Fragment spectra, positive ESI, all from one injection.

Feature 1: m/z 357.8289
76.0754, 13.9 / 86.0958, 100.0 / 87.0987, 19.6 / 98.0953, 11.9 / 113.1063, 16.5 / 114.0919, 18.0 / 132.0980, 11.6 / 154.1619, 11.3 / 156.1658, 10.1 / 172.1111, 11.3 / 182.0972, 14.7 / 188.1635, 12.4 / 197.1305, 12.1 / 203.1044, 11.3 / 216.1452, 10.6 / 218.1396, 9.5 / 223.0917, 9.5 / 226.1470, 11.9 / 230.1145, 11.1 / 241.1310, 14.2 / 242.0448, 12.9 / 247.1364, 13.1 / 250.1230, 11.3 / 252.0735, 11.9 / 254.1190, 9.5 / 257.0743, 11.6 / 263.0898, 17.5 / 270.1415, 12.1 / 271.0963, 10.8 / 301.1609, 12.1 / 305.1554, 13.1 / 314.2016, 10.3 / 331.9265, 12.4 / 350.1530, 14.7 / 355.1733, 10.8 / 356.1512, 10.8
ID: By mass alone: 114.0919 C6H12NO+, 86.0958 C5H12N+, 76.0754 C3H10NO+. Possible markers: 86.0958 (leucine or isoleucine immonium). tR 180 s.

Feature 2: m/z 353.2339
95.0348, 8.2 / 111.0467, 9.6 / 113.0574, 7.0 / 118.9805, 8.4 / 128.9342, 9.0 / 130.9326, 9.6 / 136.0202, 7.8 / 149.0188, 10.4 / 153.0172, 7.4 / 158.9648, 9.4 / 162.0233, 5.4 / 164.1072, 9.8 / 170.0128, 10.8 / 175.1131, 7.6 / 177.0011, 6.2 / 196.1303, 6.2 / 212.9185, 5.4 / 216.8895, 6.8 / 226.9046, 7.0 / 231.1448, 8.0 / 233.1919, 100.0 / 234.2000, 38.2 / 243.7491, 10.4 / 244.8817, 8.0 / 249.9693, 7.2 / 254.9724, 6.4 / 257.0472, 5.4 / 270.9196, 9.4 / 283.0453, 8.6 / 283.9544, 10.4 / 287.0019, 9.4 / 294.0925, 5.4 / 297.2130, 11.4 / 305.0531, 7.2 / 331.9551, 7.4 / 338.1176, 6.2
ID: Ion formula probably C20H33O5+. A better scan would help confirm this. tR 245 s.

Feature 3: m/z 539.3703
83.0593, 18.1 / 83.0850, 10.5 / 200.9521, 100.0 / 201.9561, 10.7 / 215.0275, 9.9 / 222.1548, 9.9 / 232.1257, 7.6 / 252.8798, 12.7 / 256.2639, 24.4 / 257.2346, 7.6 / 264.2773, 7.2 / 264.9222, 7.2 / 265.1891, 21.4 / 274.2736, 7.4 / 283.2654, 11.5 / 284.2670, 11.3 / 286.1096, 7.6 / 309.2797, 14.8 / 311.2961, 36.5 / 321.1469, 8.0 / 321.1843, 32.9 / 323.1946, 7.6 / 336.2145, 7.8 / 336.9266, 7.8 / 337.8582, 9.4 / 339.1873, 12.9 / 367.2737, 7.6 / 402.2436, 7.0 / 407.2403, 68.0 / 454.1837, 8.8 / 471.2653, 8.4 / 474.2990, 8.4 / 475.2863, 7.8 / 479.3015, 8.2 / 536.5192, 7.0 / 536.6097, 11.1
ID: Ion formula probably C29H51N2O7+. This ion alone may not settle the call. tR 410 s.

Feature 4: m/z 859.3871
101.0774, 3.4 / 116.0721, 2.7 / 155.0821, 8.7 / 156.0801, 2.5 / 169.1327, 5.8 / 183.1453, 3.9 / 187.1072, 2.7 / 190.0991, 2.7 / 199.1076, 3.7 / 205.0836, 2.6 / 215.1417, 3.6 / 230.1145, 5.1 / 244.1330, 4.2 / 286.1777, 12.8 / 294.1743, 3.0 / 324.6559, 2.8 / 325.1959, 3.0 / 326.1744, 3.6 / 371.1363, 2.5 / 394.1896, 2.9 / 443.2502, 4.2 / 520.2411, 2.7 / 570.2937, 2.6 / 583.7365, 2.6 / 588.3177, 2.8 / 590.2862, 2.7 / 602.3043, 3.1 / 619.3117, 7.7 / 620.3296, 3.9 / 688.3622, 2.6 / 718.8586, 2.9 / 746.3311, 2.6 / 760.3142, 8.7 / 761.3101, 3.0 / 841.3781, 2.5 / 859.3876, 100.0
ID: Losses from the precursor: H2O to 841.3781. By mass alone: 156.0801 C11H10N+. tR 175 s.

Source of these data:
Species: Cutibacterium acnes
Acquired on: maXis
Method: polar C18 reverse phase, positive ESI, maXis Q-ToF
Strain: Propionibacterium acnes HL030PA1
Medium: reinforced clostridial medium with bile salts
Time: 72 h anaerobic incubation
Extract: methanol
Material: bacterial culture
Data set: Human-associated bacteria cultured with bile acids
